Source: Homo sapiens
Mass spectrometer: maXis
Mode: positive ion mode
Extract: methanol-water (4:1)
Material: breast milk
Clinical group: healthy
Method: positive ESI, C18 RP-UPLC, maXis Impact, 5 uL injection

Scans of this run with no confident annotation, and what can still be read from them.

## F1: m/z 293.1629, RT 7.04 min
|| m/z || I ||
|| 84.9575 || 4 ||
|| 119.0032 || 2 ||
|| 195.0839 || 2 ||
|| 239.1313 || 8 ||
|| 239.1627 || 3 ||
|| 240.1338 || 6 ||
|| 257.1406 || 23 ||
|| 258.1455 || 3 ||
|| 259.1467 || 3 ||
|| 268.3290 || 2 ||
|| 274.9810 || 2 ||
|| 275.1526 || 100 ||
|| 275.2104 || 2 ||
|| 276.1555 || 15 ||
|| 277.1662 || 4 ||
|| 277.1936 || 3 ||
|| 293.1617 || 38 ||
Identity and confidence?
Mass differences fit H2O to 275.1526, 2 H2O to 257.1406.

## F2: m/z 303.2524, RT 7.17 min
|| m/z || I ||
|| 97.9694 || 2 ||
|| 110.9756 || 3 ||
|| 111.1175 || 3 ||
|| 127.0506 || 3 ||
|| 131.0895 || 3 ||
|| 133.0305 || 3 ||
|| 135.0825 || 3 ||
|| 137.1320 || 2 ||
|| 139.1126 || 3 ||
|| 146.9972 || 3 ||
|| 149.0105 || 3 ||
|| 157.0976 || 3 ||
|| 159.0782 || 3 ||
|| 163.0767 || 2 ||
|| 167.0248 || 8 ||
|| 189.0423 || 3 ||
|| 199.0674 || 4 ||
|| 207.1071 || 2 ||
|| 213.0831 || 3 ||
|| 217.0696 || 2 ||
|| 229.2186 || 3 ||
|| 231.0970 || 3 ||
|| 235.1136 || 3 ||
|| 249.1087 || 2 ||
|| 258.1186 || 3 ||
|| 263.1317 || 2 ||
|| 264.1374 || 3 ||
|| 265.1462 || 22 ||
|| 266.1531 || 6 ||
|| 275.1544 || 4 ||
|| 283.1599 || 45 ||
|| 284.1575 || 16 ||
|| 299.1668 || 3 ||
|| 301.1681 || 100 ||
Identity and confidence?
The ion is C17H35O4+. This scan alone may not settle the call. Some main peaks are unassigned, so the spectrum may be mixed.

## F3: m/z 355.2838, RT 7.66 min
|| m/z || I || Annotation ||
|| 81.0669 || 10 ||  ||
|| 91.0558 || 40 ||  ||
|| 93.0695 || 19 || C7H9+ ||
|| 94.0383 || 7 ||  ||
|| 95.0858 || 77 || C7H11+ ||
|| 97.0657 || 19 || C6H9O+ ||
|| 105.0709 || 17 ||  ||
|| 107.0851 || 16 || C8H11+ ||
|| 109.1000 || 83 ||  ||
|| 115.0553 || 8 ||  ||
|| 119.0847 || 38 || C9H11+ ||
|| 121.1015 || 40 || C9H13+ ||
|| 123.1208 || 11 ||  ||
|| 132.9591 || 8 ||  ||
|| 133.1014 || 33 || C10H13+ ||
|| 135.1178 || 12 || C10H15+ ||
|| 136.1197 || 15 ||  ||
|| 137.1354 || 11 ||  ||
|| 147.1176 || 30 || C11H15+ ||
|| 149.1305 || 36 ||  ||
|| 151.1199 || 10 ||  ||
|| 151.1467 || 17 ||  ||
|| 161.1319 || 40 || C12H17+ ||
|| 162.1349 || 9 ||  ||
|| 163.1474 || 9 || C12H19+ ||
|| 175.1469 || 19 ||  ||
|| 176.1516 || 9 ||  ||
|| 179.1720 || 8 ||  ||
|| 185.0356 || 7 ||  ||
|| 189.1662 || 14 ||  ||
|| 217.1915 || 12 ||  ||
|| 245.2271 || 48 || C18H29+ ||
|| 263.2376 || 100 || C18H31O+ ||
|| 264.2385 || 14 ||  ||
|| 337.2776 || 13 ||  ||
|| 355.2812 || 17 || precursor ||
Identity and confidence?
C21H39O4+; most likely C21H38O4 as [M+H]+. No structure assigned.

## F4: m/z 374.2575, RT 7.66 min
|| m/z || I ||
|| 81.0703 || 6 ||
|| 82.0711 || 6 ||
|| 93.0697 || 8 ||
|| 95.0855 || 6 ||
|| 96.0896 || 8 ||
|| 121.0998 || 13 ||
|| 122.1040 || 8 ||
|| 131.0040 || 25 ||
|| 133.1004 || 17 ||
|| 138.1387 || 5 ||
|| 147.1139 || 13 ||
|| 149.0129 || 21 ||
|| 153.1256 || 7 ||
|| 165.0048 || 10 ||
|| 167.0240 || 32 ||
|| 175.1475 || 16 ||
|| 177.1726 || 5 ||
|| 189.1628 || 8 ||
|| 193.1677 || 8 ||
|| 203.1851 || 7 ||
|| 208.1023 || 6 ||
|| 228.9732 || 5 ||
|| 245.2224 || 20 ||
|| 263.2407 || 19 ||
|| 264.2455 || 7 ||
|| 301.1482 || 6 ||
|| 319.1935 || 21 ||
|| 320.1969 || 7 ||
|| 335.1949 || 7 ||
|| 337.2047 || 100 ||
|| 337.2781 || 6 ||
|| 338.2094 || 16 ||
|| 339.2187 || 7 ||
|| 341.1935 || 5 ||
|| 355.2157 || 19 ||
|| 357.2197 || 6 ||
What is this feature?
By mass alone: 133.1004 C10H13+, 95.0855 C7H11+, 93.0697 C7H9+, 81.0703 C6H9+.

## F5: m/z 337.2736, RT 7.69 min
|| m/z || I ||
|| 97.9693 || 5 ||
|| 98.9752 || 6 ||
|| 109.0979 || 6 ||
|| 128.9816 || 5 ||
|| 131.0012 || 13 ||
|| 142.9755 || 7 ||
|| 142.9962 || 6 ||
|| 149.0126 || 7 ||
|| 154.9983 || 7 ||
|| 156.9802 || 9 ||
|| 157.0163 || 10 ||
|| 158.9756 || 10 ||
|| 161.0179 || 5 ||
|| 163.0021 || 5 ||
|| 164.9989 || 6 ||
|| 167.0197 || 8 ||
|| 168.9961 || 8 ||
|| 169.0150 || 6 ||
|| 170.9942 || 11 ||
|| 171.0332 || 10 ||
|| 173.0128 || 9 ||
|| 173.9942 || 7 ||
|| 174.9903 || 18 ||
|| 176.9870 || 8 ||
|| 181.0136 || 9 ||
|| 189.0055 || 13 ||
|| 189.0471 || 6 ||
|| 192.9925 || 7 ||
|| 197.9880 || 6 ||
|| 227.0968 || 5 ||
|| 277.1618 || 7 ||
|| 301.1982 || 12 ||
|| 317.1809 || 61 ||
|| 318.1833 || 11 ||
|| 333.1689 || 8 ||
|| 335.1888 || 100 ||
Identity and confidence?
Best ion formula, uncertain: C21H37O3+. Some main peaks are unassigned, so the spectrum may be mixed.

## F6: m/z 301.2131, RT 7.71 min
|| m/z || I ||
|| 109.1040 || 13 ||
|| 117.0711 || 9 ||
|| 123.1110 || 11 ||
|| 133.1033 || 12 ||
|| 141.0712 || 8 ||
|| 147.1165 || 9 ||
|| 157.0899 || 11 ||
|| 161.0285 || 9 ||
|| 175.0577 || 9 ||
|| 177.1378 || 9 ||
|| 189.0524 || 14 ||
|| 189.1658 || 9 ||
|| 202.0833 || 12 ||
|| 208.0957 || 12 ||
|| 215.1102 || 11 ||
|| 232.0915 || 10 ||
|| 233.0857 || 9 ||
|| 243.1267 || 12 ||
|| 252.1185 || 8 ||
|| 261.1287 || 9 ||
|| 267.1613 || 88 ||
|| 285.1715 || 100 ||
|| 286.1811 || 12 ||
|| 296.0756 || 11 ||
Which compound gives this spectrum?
Best ion formula, uncertain: C18H30NaO2+. This scan alone may not settle the call. Some main peaks are unassigned, so the spectrum may be mixed.

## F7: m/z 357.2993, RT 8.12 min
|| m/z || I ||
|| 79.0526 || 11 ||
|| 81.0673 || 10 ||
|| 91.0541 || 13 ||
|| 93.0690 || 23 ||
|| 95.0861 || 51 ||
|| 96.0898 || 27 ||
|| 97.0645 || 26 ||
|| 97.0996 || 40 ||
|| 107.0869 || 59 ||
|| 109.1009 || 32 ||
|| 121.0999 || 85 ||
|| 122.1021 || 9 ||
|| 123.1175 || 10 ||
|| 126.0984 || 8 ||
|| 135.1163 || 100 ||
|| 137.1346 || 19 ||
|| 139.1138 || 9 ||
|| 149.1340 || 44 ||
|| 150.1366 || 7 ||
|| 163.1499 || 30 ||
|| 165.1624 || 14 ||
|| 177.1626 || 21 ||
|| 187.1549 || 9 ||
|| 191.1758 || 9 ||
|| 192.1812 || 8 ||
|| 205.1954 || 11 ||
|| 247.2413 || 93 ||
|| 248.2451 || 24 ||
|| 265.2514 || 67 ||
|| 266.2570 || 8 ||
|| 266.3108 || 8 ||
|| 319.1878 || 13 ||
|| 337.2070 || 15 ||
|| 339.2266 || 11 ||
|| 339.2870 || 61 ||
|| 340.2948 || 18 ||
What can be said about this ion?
The ion is C21H41O4+. This scan alone may not settle the call.

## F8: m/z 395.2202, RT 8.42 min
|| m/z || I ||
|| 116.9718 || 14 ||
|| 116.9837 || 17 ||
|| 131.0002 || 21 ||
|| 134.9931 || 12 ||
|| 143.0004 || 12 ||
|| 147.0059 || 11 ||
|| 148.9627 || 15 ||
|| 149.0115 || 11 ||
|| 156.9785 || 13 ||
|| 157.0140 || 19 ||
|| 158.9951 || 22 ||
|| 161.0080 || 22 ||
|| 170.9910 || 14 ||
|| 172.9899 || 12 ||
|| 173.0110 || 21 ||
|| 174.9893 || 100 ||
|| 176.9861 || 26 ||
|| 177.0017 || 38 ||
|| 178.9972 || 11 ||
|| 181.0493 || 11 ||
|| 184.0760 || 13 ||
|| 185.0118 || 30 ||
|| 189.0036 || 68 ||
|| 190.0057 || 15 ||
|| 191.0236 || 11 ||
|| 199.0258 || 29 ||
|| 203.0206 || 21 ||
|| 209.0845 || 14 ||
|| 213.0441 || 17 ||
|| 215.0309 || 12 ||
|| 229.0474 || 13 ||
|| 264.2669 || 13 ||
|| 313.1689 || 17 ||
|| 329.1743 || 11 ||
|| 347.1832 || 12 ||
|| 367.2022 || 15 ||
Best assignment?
No annotation.

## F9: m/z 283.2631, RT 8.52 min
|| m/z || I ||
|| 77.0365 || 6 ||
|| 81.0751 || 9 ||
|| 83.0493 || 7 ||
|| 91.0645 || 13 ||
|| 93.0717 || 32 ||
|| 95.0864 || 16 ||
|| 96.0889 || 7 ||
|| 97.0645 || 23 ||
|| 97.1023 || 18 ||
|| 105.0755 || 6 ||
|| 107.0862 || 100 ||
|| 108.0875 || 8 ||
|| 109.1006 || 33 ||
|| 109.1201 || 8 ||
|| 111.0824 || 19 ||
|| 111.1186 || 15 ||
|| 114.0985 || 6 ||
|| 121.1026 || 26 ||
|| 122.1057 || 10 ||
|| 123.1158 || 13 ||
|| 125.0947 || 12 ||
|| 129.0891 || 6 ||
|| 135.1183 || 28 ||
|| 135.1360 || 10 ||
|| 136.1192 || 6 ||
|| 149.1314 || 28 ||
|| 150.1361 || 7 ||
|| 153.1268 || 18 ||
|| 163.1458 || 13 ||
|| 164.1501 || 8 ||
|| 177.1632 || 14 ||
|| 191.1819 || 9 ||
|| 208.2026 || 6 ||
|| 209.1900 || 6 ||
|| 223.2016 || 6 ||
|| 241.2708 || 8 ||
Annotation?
The ion is C18H35O2+. This scan alone may not settle the call.

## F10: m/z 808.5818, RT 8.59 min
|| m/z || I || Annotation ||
|| 86.0973 || 13 || C5H12N+ ||
|| 137.1331 || 6 || C10H17+ ||
|| 146.9813 || 100 ||  ||
|| 147.0284 || 5 || C5H7O5+ ||
|| 164.9919 || 5 ||  ||
|| 184.0730 || 45 || C5H15NO4P+ ||
|| 185.0750 || 4 ||  ||
|| 186.0716 || 4 ||  ||
|| 207.9975 || 15 ||  ||
|| 263.2359 || 4 ||  ||
|| 264.2362 || 4 ||  ||
|| 363.2039 || 4 ||  ||
|| 465.2412 || 4 ||  ||
|| 469.2605 || 5 ||  ||
|| 603.5338 || 30 || C39H71O4+ ||
|| 604.5330 || 20 ||  ||
|| 623.4984 || 16 || C34H72O7P+ ||
|| 623.5444 || 5 ||  ||
|| 625.5168 || 80 ||  ||
|| 626.5236 || 36 || C37H73NO4P+ ||
|| 626.5843 || 38 ||  ||
|| 627.5157 || 6 || C44H67O2+ ||
|| 627.5894 || 15 ||  ||
|| 628.5801 || 4 ||  ||
|| 746.4999 || 4 ||  ||
|| 747.4974 || 9 ||  ||
|| 748.4933 || 7 ||  ||
|| 749.5122 || 60 || C43H74O8P+ ||
|| 750.5203 || 29 || C43H75O8P+• ||
|| 750.5786 || 54 || C44H81NO6P+ ||
|| 751.5189 || 8 ||  ||
|| 751.5837 || 20 ||  ||
|| 752.4962 || 4 ||  ||
|| 752.5712 || 5 ||  ||
|| 806.5881 || 6 ||  ||
|| 808.5859 || 82 || precursor ||
What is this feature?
Best ion formula, uncertain: C46H83NO8P+. Class: Glycerophospholipids.

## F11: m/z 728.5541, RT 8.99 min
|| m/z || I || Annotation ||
|| 95.0865 || 8 ||  ||
|| 105.0714 || 8 ||  ||
|| 107.0845 || 9 || C8H11+ ||
|| 121.1015 || 10 || C9H13+ ||
|| 135.1169 || 8 || C10H15+ ||
|| 137.1388 || 8 ||  ||
|| 146.9833 || 6 || C4H4O4P+ ||
|| 165.1631 || 7 || C12H21+ ||
|| 175.1315 || 8 ||  ||
|| 184.0731 || 100 || C5H15NO4P+ ||
|| 207.0212 || 11 || C10H8O3P+ ||
|| 265.2508 || 8 ||  ||
|| 266.2801 || 7 ||  ||
|| 305.2797 || 6 ||  ||
|| 307.0371 || 7 ||  ||
|| 308.3122 || 7 ||  ||
|| 310.3208 || 6 ||  ||
|| 334.3120 || 7 || C22H40NO+ ||
|| 336.2683 || 6 || C24H34N+ ||
|| 337.2732 || 57 || C21H37O3+ ||
|| 338.1715 || 7 || C14H29NO6P+ ||
|| 338.2756 || 22 ||  ||
|| 339.2901 || 22 || C21H39O3+ ||
|| 364.2577 || 9 ||  ||
|| 365.3045 || 6 || C23H41O3+ ||
|| 366.3097 || 6 ||  ||
|| 367.3257 || 18 ||  ||
|| 392.2901 || 8 ||  ||
|| 393.2973 || 7 ||  ||
|| 397.0751 || 6 ||  ||
|| 529.7591 || 6 ||  ||
|| 542.4894 || 18 ||  ||
|| 543.5025 || 8 ||  ||
|| 544.5044 || 6 ||  ||
|| 587.5428 || 14 ||  ||
|| 726.5991 || 6 ||  ||
Annotation?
The ion is C41H79NO7P+. Class: Glycerophospholipids. This scan alone may not settle the call.

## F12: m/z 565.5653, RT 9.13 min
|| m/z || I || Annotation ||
|| 140.0376 || 5 ||  ||
|| 176.1300 || 5 ||  ||
|| 176.9712 || 5 ||  ||
|| 184.0739 || 15 ||  ||
|| 184.1199 || 5 ||  ||
|| 244.1245 || 4 ||  ||
|| 264.2682 || 5 || C18H34N+ ||
|| 272.1519 || 5 ||  ||
|| 281.2944 || 27 || C18H37N2+ ||
|| 282.2791 || 100 || C18H36NO+ ||
|| 283.2798 || 13 ||  ||
|| 285.8550 || 5 ||  ||
|| 294.9371 || 5 ||  ||
|| 299.2755 || 6 ||  ||
|| 299.3082 || 14 ||  ||
|| 300.3070 || 5 ||  ||
|| 301.0109 || 5 ||  ||
|| 309.3241 || 5 ||  ||
|| 310.3141 || 56 ||  ||
|| 311.3155 || 18 ||  ||
|| 319.2388 || 5 ||  ||
|| 321.3174 || 5 ||  ||
|| 327.3368 || 27 || C20H43N2O+ ||
|| 365.1109 || 5 ||  ||
|| 439.7354 || 5 ||  ||
|| 459.7279 || 5 ||  ||
|| 485.8131 || 6 ||  ||
|| 565.5598 || 6 || precursor ||
Identity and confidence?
Likely N-[2-(hexadecanoylamino)ethyl]octadecanamide, CCCCCCCCCCCCCCCCCC(=O)NCCNC(=O)CCCCCCCCCCCCCCC or a close isomer (C36H72N2O2, [M+H]+). Class: Fatty Acyls. This scan alone may not settle the call.
Possible structures for C36H72N2O2 [M+H]+ (probability): N-[2-(hexadecanoylamino)ethyl]octadecanamide, CCCCCCCCCCCCCCCCCC(=O)NCCNC(=O)CCCCCCCCCCCCCCC 74%; other 26%

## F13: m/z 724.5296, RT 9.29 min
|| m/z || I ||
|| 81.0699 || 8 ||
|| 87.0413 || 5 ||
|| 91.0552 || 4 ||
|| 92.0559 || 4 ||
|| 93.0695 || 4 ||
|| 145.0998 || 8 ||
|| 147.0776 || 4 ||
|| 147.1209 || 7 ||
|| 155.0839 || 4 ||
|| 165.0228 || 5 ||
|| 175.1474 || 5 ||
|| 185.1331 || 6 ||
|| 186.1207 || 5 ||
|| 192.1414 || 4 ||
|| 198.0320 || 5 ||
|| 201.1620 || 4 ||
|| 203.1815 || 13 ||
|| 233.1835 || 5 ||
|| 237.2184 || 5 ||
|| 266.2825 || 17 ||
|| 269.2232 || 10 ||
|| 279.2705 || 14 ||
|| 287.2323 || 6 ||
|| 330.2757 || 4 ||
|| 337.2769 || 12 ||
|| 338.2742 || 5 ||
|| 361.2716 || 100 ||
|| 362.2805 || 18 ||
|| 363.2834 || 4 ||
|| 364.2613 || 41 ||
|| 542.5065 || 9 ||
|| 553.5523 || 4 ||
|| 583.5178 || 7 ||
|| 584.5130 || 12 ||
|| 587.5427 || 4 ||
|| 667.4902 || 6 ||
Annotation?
The ion is C41H75NO7P+.

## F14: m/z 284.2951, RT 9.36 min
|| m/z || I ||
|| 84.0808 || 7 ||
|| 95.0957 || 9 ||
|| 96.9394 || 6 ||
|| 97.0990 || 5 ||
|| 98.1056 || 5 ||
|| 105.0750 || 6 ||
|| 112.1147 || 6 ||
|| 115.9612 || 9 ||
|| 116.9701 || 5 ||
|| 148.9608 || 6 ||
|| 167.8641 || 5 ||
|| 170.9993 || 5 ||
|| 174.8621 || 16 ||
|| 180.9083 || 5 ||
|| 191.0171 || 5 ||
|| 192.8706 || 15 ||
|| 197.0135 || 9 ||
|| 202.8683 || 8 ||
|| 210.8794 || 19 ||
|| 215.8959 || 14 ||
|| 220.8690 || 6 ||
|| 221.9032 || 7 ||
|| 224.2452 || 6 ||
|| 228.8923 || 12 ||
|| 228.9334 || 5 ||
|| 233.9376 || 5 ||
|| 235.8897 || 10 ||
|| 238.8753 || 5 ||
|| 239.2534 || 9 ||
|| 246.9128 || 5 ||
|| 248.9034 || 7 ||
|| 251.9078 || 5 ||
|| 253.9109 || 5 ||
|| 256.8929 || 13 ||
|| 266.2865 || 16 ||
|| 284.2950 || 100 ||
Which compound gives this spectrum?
Best ion formula, uncertain: C18H38NO+.

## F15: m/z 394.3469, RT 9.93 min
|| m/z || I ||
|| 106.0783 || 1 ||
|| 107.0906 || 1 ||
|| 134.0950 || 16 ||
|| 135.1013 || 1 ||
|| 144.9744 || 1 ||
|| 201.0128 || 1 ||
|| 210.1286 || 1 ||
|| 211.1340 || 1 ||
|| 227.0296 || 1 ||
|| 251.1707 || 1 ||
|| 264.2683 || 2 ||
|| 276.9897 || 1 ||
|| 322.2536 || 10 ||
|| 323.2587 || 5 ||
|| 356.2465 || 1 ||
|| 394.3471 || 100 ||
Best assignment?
The ion is C28H44N+. This scan alone may not settle the call.

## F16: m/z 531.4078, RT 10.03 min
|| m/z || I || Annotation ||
|| 85.0991 || 8 ||  ||
|| 85.1169 || 7 ||  ||
|| 105.0002 || 100 || C3H5O2S+ ||
|| 106.9936 || 8 ||  ||
|| 115.0220 || 5 || C5H7OS+ ||
|| 161.1352 || 7 || C9H21S+ ||
|| 174.9840 || 6 ||  ||
|| 177.0182 || 19 ||  ||
|| 251.0485 || 7 ||  ||
|| 283.0414 || 6 ||  ||
|| 291.2375 || 6 ||  ||
|| 340.1101 || 5 ||  ||
|| 345.2147 || 6 ||  ||
|| 365.1105 || 16 ||  ||
|| 366.1096 || 9 ||  ||
|| 369.0721 || 5 ||  ||
|| 458.4681 || 6 ||  ||
|| 531.4000 || 25 ||  ||
What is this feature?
C30H59O5S+; most likely C30H58O5S as [M+H]+. No structure assigned. This scan alone may not settle the call.
Possible structures for C30H58O5S [M+H]+ (probability): Didodecyl 3,3'-sulphinylbispropionate, CCCCCCCCCCCCOC(=O)CC[S+]([O-])CCC(=O)OCCCCCCCCCCCC 23%; CCCCCCCCCCCCOC(=O)CCSCC(O)C(=O)OCCCCCCCCCCCC 4%; other 73%
